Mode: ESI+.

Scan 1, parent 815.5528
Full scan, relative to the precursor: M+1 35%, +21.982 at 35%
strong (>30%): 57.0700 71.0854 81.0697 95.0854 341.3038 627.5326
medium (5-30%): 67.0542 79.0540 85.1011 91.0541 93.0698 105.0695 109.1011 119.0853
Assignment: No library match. Formula: undetermined. Low-mass fragments fit 119.0853 C9H11+, 109.1011 C8H13+, 105.0695 C8H9+, 95.0854 C7H11+, 93.0698 C7H9+, 91.0541 C7H7+, 85.1011 C6H13+, 81.0697 C6H9+, 79.0540 C6H7+, 71.0854 C5H11+, 67.0542 C5H7+, 57.0700 C4H9+. Commonly read as 91.0541 (benzyl or tropylium), though other structures fit. It comes off at 11.0 min.

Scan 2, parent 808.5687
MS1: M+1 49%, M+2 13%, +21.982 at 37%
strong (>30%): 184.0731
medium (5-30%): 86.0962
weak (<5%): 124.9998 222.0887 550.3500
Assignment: [M+H]+ of C42H82NO11P; a weak lead is CCCCCCCCCCCCCCCC(=O)OCC(COP(=O)([O-])OCC[N+](C)(C)C)OC(=O)CCCCCCCC1OOC(CCCCCCCC)O1 or something close to it. (p = 0.52). It comes off at 11.0 min.
Peak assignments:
- 86.0962 C5H12N+
- 184.0731 C5H15NO4P+

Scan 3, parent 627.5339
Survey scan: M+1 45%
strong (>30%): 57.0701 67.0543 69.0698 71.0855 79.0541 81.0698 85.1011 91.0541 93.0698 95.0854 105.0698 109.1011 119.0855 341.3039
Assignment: Tentative composition C41H71O4+. (p = 0.51). It comes off at 11.1 min.
Peak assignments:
- 57.0701 C4H9+
- 67.0543 C5H7+
- 69.0698 C5H9+
- 71.0855 C5H11+
- 79.0541 C6H7+
- 81.0698 C6H9+
- 85.1011 C6H13+
- 91.0541 C7H7+
- 93.0698 C7H9+
- 95.0854 C7H11+
- 105.0698 C8H9+
- 109.1011 C8H13+
- 119.0855 C9H11+
- 341.3039 C21H41O3+

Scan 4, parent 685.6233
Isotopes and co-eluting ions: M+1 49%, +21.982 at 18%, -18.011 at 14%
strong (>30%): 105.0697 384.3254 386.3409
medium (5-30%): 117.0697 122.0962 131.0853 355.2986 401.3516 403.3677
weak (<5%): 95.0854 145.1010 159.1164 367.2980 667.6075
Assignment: Tentative composition C44H81N2O3+. (p = 0.67). It comes off at 11.1 min.
Ranked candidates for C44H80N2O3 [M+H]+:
- CCCCCCCCCCCCCCCCCC(=O)NCc1cccc(CNC(=O)CCCCCCCCCCC(O)CCCCCC)c1 (0.15)
- CCCCCCCCCCCCCCCCCC(=O)NCc1ccc(CNC(=O)CCCCCCCCCCC(O)CCCCCC)cc1 (in silico) (0.04)
- not listed (0.81)
Peak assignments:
- 105.0697 C8H9+
- 117.0697 C9H9+
- 122.0962 C8H12N+
- 131.0853 C10H11+
- 145.1010 C11H13+
- 355.2986 C25H39O+
- 384.3254 C26H42NO+
- 386.3409 C26H44NO+
- 401.3516 C26H45N2O+
- 403.3677 C26H47N2O+

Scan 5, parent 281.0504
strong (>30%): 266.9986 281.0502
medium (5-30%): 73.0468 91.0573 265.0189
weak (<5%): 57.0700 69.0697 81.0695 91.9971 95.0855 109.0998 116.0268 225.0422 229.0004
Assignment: Likely siloxane background ion. (p = 0.95). It comes off at 11.1 min.

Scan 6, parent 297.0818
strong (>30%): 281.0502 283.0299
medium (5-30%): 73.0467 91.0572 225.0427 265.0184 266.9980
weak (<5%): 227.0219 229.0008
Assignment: Probably not a sample metabolite as such: iron adduct ion, FeC10H25O4S+. (p = 0.68). It comes off at 11.1 min.

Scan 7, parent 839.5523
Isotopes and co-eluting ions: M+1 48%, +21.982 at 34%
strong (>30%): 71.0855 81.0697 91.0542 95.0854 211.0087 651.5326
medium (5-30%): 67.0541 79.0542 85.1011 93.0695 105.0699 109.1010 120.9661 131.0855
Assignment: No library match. Formula: undetermined. Low-mass fragments fit 131.0855 C10H11+, 109.1010 C8H13+, 105.0699 C8H9+, 95.0854 C7H11+, 93.0695 C7H9+, 91.0542 C7H7+, 85.1011 C6H13+, 81.0697 C6H9+, 79.0542 C6H7+, 71.0855 C5H11+, 67.0541 C5H7+. Commonly read as 91.0542 (benzyl or tropylium), though other structures fit. It comes off at 11.1 min.

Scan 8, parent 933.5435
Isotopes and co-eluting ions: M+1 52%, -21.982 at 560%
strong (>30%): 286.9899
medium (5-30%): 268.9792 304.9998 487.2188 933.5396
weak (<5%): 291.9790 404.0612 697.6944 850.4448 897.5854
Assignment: Likely the lipid PI 40:6 (C49H83O13P, [M+Na]+). This scan alone may not settle the call. (p = 0.87). It comes off at 11.1 min.

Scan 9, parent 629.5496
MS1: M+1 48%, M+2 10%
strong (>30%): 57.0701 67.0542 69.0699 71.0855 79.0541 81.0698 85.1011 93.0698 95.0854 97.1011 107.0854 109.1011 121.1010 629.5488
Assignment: Tentative composition C41H73O4+. (p = 0.74). It comes off at 11.2 min.
Peak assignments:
- 57.0701 C4H9+
- 67.0542 C5H7+
- 69.0699 C5H9+
- 71.0855 C5H11+
- 79.0541 C6H7+
- 81.0698 C6H9+
- 85.1011 C6H13+
- 93.0698 C7H9+
- 95.0854 C7H11+
- 97.1011 C7H13+
- 107.0854 C8H11+
- 109.1011 C8H13+
- 121.1010 C9H13+
- 629.5488 precursor

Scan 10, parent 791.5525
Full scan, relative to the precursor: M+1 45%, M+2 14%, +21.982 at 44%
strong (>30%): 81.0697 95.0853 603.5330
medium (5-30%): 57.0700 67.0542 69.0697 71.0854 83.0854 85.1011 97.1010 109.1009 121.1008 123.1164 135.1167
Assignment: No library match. Formula: undetermined. Low-mass fragments fit 135.1167 C10H15+, 123.1164 C9H15+, 121.1008 C9H13+, 109.1009 C8H13+, 97.1010 C7H13+, 95.0853 C7H11+, 85.1011 C6H13+, 83.0854 C6H11+, 81.0697 C6H9+, 71.0854 C5H11+, 69.0697 C5H9+, 67.0542 C5H7+, 57.0700 C4H9+. It comes off at 11.2 min.

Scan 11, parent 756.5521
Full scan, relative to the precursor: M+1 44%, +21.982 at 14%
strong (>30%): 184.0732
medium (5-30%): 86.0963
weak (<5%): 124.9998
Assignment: Ion C42H79NO8P+, likely [M+H]+ of C42H78NO8P; structure open. (p = 0.93). It comes off at 11.2 min.
Peak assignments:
- 86.0963 C5H12N+
- 184.0732 C5H15NO4P+

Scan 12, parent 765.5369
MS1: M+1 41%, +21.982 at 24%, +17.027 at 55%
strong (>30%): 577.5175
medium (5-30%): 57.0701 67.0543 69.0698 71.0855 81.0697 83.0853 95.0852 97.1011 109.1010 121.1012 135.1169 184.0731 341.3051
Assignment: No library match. Formula: undetermined. Low-mass fragments fit 135.1169 C10H15+, 121.1012 C9H13+, 109.1010 C8H13+, 97.1011 C7H13+, 95.0852 C7H11+, 83.0853 C6H11+, 81.0697 C6H9+, 71.0855 C5H11+, 69.0698 C5H9+, 67.0543 C5H7+, 57.0701 C4H9+. It comes off at 11.3 min.

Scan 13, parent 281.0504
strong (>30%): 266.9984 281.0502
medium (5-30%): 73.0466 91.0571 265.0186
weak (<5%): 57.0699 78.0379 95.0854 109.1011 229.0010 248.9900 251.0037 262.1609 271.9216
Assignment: Likely siloxane background ion. (p = 0.95). It comes off at 11.3 min.

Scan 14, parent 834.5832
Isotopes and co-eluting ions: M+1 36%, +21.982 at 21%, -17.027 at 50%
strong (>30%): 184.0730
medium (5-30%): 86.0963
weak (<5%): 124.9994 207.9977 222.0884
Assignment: A weak lead: PC 36:2;O3, C44H84NO11P, [M+H]+. (p = 0.52). It comes off at 11.3 min.
Peak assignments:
- 86.0963 C5H12N+
- 184.0730 C5H15NO4P+

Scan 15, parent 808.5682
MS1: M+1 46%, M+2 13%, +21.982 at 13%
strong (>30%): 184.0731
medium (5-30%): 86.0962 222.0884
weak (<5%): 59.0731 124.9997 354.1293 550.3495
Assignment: [M+H]+ of C42H82NO11P; a weak lead is CCCCCCCCCCCCCCCC(=O)OCC(COP(=O)([O-])OCC[N+](C)(C)C)OC(=O)CCCCCCCC1OOC(CCCCCCCC)O1 or something close to it. (p = 0.52). It comes off at 11.3 min.
Peak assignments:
- 86.0962 C5H12N+
- 184.0731 C5H15NO4P+
- 222.0884 C8H17NO4P+

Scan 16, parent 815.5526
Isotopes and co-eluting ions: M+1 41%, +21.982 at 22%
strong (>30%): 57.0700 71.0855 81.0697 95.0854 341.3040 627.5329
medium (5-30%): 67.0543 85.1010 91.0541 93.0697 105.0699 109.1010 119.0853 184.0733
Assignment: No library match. Formula: undetermined. Low-mass fragments fit 119.0853 C9H11+, 109.1010 C8H13+, 105.0699 C8H9+, 95.0854 C7H11+, 93.0697 C7H9+, 91.0541 C7H7+, 85.1010 C6H13+, 81.0697 C6H9+, 71.0855 C5H11+, 67.0543 C5H7+, 57.0700 C4H9+. Commonly read as 91.0541 (benzyl or tropylium), though other structures fit. It comes off at 11.3 min.

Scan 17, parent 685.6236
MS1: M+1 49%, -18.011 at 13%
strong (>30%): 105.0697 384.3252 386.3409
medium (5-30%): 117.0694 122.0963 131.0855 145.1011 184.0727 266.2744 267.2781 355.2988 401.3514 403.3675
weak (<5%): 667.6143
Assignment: Tentative composition C44H81N2O3+. (p = 0.67). It comes off at 11.3 min.
Ranked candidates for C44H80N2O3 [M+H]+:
- CCCCCCCCCCCCCCCCCC(=O)NCc1cccc(CNC(=O)CCCCCCCCCCC(O)CCCCCC)c1 (0.15)
- CCCCCCCCCCCCCCCCCC(=O)NCc1ccc(CNC(=O)CCCCCCCCCCC(O)CCCCCC)cc1 (in silico) (0.04)
- not listed (0.81)
Peak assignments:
- 105.0697 C8H9+
- 117.0694 C9H9+
- 122.0963 C8H12N+
- 131.0855 C10H11+
- 145.1011 C11H13+
- 267.2781 C17H35N2+
- 355.2988 C25H39O+
- 384.3252 C26H42NO+
- 386.3409 C26H44NO+
- 401.3514 C26H45N2O+
- 403.3675 C26H47N2O+

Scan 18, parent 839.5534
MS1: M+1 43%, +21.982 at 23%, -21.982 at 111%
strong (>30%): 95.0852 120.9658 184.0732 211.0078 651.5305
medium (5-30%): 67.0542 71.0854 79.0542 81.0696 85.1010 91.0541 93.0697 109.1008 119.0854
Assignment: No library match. Formula: undetermined. Low-mass fragments fit 119.0854 C9H11+, 109.1008 C8H13+, 95.0852 C7H11+, 93.0697 C7H9+, 91.0541 C7H7+, 85.1010 C6H13+, 81.0696 C6H9+, 79.0542 C6H7+, 71.0854 C5H11+, 67.0542 C5H7+. Commonly read as 91.0541 (benzyl or tropylium), though other structures fit. It comes off at 11.3 min.

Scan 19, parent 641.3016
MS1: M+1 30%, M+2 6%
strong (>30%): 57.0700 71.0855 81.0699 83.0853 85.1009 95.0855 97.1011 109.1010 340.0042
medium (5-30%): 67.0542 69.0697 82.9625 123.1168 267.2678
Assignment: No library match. Formula: undetermined. Low-mass fragments fit 123.1168 C9H15+, 109.1010 C8H13+, 97.1011 C7H13+, 95.0855 C7H11+, 85.1009 C6H13+, 83.0853 C6H11+, 81.0699 C6H9+, 71.0855 C5H11+, 69.0697 C5H9+, 67.0542 C5H7+, 57.0700 C4H9+. It comes off at 11.4 min.

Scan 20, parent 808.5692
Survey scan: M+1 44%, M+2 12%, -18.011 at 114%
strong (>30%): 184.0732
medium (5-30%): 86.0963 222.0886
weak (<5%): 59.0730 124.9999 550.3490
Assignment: [M+H]+ of C42H82NO11P; a weak lead is CCCCCCCCCCCCCCCC(=O)OCC(COP(=O)([O-])OCC[N+](C)(C)C)OC(=O)CCCCCCCC1OOC(CCCCCCCC)O1 or something close to it. (p = 0.52). It comes off at 11.4 min.
Peak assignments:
- 86.0963 C5H12N+
- 124.9999 C2H6O4P+
- 184.0732 C5H15NO4P+
- 222.0886 C8H17NO4P+

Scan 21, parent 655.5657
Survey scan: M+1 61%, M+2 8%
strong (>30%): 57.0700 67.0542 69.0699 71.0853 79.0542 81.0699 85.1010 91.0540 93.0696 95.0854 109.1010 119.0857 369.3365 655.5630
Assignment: Tentative composition C43H75O4+. It comes off at 11.4 min.
Peak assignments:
- 57.0700 C4H9+
- 67.0542 C5H7+
- 69.0699 C5H9+
- 71.0853 C5H11+
- 79.0542 C6H7+
- 81.0699 C6H9+
- 85.1010 C6H13+
- 91.0540 C7H7+
- 93.0696 C7H9+
- 95.0854 C7H11+
- 109.1010 C8H13+
- 119.0857 C9H11+
- 369.3365 C23H45O3+
- 655.5630 precursor

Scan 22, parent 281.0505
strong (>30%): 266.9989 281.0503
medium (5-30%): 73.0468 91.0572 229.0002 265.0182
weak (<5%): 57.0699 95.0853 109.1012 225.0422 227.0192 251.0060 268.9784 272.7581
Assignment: Likely siloxane background ion. (p = 0.95). It comes off at 11.5 min.

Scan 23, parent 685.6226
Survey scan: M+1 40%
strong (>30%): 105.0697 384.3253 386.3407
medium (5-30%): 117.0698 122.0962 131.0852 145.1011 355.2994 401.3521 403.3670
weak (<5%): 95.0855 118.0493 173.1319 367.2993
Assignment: Tentative composition C44H81N2O3+. (p = 0.67). It comes off at 11.5 min.
Ranked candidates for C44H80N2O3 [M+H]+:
- CCCCCCCCCCCCCCCCCC(=O)NCc1cccc(CNC(=O)CCCCCCCCCCC(O)CCCCCC)c1 (0.15)
- CCCCCCCCCCCCCCCCCC(=O)NCc1ccc(CNC(=O)CCCCCCCCCCC(O)CCCCCC)cc1 (in silico) (0.04)
- not listed (0.81)
Peak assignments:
- 105.0697 C8H9+
- 117.0698 C9H9+
- 122.0962 C8H12N+
- 131.0852 C10H11+
- 145.1011 C11H13+
- 355.2994 C25H39O+
- 384.3253 C26H42NO+
- 386.3407 C26H44NO+
- 401.3521 C26H45N2O+
- 403.3670 C26H47N2O+

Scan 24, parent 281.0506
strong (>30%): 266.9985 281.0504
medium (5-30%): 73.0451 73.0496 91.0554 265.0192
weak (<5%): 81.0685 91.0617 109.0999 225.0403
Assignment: Likely siloxane background ion. (p = 0.95). It comes off at 11.6 min.

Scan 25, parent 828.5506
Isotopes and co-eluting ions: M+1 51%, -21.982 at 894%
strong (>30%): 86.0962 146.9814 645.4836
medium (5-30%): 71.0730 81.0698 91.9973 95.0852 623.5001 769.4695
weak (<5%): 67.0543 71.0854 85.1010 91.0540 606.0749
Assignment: Ion C46H80NNaO8P+, likely [M+Na]+ of C46H80NO8P; structure open. Class: Glycerophospholipids. (p = 0.86). It comes off at 11.7 min.
Peak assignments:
- 67.0543 C5H7+
- 71.0854 C5H11+
- 81.0698 C6H9+
- 86.0962 C5H12N+
- 91.0540 C7H7+
- 91.9973 CH2NO4+
- 95.0852 C7H11+
- 146.9814 C2H5NaO4P+

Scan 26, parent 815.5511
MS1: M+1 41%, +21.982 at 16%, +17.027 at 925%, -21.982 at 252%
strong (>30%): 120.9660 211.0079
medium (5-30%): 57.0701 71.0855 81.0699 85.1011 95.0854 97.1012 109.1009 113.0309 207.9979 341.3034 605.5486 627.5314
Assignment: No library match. Formula: undetermined. Low-mass fragments fit 109.1009 C8H13+, 97.1012 C7H13+, 95.0854 C7H11+, 85.1011 C6H13+, 81.0699 C6H9+, 71.0855 C5H11+, 57.0701 C4H9+. It comes off at 11.7 min.

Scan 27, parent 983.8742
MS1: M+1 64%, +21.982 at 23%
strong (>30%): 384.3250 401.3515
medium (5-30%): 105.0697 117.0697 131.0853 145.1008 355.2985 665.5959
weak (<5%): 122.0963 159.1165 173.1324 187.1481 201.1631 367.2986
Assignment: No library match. Formula: undetermined. Low-mass fragments fit 145.1008 C11H13+, 131.0853 C10H11+, 117.0697 C9H9+, 105.0697 C8H9+. It comes off at 11.7 min.

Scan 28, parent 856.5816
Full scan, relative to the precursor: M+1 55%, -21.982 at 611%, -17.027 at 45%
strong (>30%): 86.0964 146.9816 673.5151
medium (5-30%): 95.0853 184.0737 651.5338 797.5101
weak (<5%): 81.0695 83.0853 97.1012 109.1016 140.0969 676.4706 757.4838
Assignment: Likely the lipid PC 40:6 (C48H84NO8P, [M+Na]+). (p = 0.81). It comes off at 11.9 min.
Peak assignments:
- 81.0695 C6H9+
- 83.0853 C6H11+
- 86.0964 C5H12N+
- 95.0853 C7H11+
- 97.1012 C7H13+
- 146.9816 C2H5NaO4P+
- 797.5101 C45H75NaO8P+

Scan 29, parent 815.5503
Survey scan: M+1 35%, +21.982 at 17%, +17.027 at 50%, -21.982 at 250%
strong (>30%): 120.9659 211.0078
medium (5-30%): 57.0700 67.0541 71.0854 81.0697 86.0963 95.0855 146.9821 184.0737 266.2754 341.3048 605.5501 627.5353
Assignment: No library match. Formula: undetermined. Low-mass fragments fit 95.0855 C7H11+, 86.0963 C5H12N+, 81.0697 C6H9+, 71.0854 C5H11+, 67.0541 C5H7+, 57.0700 C4H9+. It comes off at 11.9 min.

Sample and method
Sample origin: Homo sapiens
Instrument: Thermo Q Exactive Orbitrap
Preparation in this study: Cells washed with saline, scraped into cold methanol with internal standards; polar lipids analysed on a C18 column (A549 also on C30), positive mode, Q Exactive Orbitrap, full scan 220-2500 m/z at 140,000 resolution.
Genotype: wild type
Strain: A549
Method: reversed phase C18, positive mode
Time: 24 hours
Material: lung cancer cells
Treatment: 13C3 serine tracer
Study: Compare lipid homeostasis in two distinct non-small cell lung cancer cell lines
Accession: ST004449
